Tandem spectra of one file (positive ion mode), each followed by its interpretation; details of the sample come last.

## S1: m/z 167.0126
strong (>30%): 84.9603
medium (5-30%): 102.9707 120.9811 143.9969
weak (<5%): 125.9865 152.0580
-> Likely inorganic or metal-containing ion. (p = 0.80). Retention 590 s.

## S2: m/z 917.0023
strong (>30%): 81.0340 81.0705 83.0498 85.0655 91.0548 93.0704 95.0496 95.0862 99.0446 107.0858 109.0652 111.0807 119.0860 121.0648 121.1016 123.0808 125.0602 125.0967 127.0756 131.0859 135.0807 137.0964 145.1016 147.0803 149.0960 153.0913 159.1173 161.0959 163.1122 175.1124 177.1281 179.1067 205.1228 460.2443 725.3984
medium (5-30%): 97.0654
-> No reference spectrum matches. No confident formula. Fragments with one fitting formula: 163.1122 C11H15O+, 161.0959 C11H13O+, 159.1173 C12H15+, 153.0913 C9H13O2+, 149.0960 C10H13O+, 147.0803 C10H11O+, 145.1016 C11H13+, 137.0964 C9H13O+, 135.0807 C9H11O+, 131.0859 C10H11+, 127.0756 C7H11O2+, 125.0967 C8H13O+, 125.0602 C7H9O2+, 123.0808 C8H11O+, 121.1016 C9H13+, 121.0648 C8H9O+, 119.0860 C9H11+, 111.0807 C7H11O+, 109.0652 C7H9O+, 107.0858 C8H11+, 99.0446 C5H7O2+, 97.0654 C6H9O+, 95.0862 C7H11+, 95.0496 C6H7O+, 93.0704 C7H9+, 91.0548 C7H7+, 85.0655 C5H9O+, 83.0498 C5H7O+, 81.0705 C6H9+, 81.0340 C5H5O+. Retention 617 s.

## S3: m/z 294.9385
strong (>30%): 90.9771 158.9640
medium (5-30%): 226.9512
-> Likely inorganic or metal-containing ion. (p = 0.80). Retention 717 s.

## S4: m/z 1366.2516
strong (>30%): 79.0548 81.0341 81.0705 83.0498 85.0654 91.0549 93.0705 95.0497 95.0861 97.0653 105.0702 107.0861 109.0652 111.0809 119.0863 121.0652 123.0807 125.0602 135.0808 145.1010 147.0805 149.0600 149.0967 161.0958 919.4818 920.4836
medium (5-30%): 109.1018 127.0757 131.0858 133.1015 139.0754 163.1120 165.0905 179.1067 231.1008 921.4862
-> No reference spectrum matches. No confident formula. Fragments with one fitting formula: 163.1120 C11H15O+, 149.0967 C10H13O+, 145.1010 C11H13+, 135.0808 C9H11O+, 133.1015 C10H13+, 131.0858 C10H11+, 127.0757 C7H11O2+, 125.0602 C7H9O2+, 123.0807 C8H11O+, 121.0652 C8H9O+, 119.0863 C9H11+, 111.0809 C7H11O+, 109.1018 C8H13+, 109.0652 C7H9O+, 107.0861 C8H11+, 105.0702 C8H9+, 97.0653 C6H9O+, 95.0861 C7H11+, 95.0497 C6H7O+, 93.0705 C7H9+, 91.0549 C7H7+, 85.0654 C5H9O+, 83.0498 C5H7O+, 81.0705 C6H9+, 81.0341 C5H5O+, 79.0548 C6H7+. Retention 618 s.

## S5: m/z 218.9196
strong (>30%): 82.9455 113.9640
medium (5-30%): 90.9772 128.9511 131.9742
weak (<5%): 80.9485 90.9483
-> Tentative composition C3HCl2F3NaO2+. (p = 0.58). Retention 784 s.
Possible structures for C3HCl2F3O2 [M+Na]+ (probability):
- dichloromethyl 2,2,2-trifluoroacetate, O=C(OC(Cl)Cl)C(F)(F)F: 0.19
- not listed: 0.81
Peak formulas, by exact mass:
- 82.9455 CHCl2+

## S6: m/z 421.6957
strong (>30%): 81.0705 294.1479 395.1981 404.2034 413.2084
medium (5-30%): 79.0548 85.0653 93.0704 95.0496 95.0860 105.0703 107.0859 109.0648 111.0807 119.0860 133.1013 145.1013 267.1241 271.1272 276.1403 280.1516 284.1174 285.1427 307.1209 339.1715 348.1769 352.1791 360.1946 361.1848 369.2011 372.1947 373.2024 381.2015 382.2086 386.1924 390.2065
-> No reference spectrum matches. No confident formula. Fragments with one fitting formula: 145.1013 C11H13+, 133.1013 C10H13+, 119.0860 C9H11+, 111.0807 C7H11O+, 109.0648 C7H9O+, 107.0859 C8H11+, 105.0703 C8H9+, 95.0860 C7H11+, 95.0496 C6H7O+, 93.0704 C7H9+, 85.0653 C5H9O+, 81.0705 C6H9+, 79.0548 C6H7+. Retention 594 s.

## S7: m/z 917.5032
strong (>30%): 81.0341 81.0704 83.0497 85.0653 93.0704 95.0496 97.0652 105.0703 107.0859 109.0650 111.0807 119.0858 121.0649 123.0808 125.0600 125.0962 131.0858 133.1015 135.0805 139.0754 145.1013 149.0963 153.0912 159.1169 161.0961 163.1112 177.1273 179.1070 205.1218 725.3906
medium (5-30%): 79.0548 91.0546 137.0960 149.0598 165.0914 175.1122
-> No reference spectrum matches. No confident formula. Fragments with one fitting formula: 165.0914 C10H13O2+, 159.1169 C12H15+, 149.0963 C10H13O+, 145.1013 C11H13+, 137.0960 C9H13O+, 135.0805 C9H11O+, 133.1015 C10H13+, 131.0858 C10H11+, 125.0962 C8H13O+, 125.0600 C7H9O2+, 123.0808 C8H11O+, 121.0649 C8H9O+, 119.0858 C9H11+, 111.0807 C7H11O+, 109.0650 C7H9O+, 107.0859 C8H11+, 105.0703 C8H9+, 97.0652 C6H9O+, 95.0496 C6H7O+, 93.0704 C7H9+, 91.0546 C7H7+, 85.0653 C5H9O+, 83.0497 C5H7O+, 81.0704 C6H9+, 81.0341 C5H5O+, 79.0548 C6H7+. Retention 614 s.

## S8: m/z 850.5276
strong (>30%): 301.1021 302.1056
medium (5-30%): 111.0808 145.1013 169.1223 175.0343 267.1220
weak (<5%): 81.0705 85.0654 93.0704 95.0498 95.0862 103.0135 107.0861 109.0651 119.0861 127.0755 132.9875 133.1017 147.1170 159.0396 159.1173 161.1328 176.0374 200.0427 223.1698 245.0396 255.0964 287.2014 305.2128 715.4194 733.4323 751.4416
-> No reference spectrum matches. No confident formula. Fragments with one fitting formula: 169.1223 C10H17O2+, 145.1013 C11H13+, 111.0808 C7H11O+. Retention 598 s.

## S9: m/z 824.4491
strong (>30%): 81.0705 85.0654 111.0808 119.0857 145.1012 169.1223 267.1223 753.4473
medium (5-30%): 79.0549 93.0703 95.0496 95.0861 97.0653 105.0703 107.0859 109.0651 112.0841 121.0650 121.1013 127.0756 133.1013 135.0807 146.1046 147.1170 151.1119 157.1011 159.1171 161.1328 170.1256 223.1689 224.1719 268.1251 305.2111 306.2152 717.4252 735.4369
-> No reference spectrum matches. No confident formula. Fragments with one fitting formula: 169.1223 C10H17O2+, 161.1328 C12H17+, 159.1171 C12H15+, 157.1011 C12H13+, 151.1119 C10H15O+, 147.1170 C11H15+, 145.1012 C11H13+, 135.0807 C9H11O+, 133.1013 C10H13+, 127.0756 C7H11O2+, 121.1013 C9H13+, 121.0650 C8H9O+, 119.0857 C9H11+, 111.0808 C7H11O+, 109.0651 C7H9O+, 107.0859 C8H11+, 105.0703 C8H9+, 97.0653 C6H9O+, 95.0861 C7H11+, 95.0496 C6H7O+, 93.0703 C7H9+, 85.0654 C5H9O+, 81.0705 C6H9+, 79.0549 C6H7+. Retention 594 s.

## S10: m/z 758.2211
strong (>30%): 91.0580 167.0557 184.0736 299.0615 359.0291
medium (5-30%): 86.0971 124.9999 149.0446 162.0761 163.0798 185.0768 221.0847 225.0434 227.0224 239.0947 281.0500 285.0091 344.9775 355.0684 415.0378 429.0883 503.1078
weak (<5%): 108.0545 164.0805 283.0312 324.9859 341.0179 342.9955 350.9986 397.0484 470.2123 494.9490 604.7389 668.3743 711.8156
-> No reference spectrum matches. No confident formula. Fragments with one fitting formula: 149.0446 C5H9O5+, 86.0971 C5H12N+. Retention 653 s.

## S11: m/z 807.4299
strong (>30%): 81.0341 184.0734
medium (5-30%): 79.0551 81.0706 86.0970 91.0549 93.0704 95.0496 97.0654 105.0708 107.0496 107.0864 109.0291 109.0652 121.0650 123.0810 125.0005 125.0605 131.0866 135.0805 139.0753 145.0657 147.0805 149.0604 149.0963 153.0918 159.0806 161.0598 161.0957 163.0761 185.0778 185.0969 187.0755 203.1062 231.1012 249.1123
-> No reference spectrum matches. No confident formula. Fragments with one fitting formula: 153.0918 C9H13O2+, 149.0963 C10H13O+, 135.0805 C9H11O+, 125.0605 C7H9O2+, 123.0810 C8H11O+, 121.0650 C8H9O+, 109.0652 C7H9O+, 109.0291 C6H5O2+, 107.0496 C7H7O+, 97.0654 C6H9O+, 95.0496 C6H7O+, 93.0704 C7H9+, 91.0549 C7H7+, 86.0970 C5H12N+, 81.0706 C6H9+, 81.0341 C5H5O+. Retention 617 s.

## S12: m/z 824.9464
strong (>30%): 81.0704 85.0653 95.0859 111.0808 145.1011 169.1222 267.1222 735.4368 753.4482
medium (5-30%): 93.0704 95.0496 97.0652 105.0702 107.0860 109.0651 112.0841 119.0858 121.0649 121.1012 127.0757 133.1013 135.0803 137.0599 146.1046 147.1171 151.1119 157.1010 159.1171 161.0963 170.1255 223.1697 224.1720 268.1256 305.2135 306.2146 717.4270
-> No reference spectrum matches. No confident formula. Fragments with one fitting formula: 169.1222 C10H17O2+, 159.1171 C12H15+, 157.1010 C12H13+, 151.1119 C10H15O+, 147.1171 C11H15+, 145.1011 C11H13+, 135.0803 C9H11O+, 133.1013 C10H13+, 127.0757 C7H11O2+, 121.1012 C9H13+, 121.0649 C8H9O+, 119.0858 C9H11+, 111.0808 C7H11O+, 109.0651 C7H9O+, 107.0860 C8H11+, 105.0702 C8H9+, 97.0652 C6H9O+, 95.0859 C7H11+, 95.0496 C6H7O+, 93.0704 C7H9+, 85.0653 C5H9O+, 81.0704 C6H9+. Retention 595 s.

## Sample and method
MS platform: Q Exactive
Setting: coastal pier, red tide bloom
Dose: 10000 ng/mL
Material: brevetoxin and okadaic acid standard mix
Run type: standard
Dataset: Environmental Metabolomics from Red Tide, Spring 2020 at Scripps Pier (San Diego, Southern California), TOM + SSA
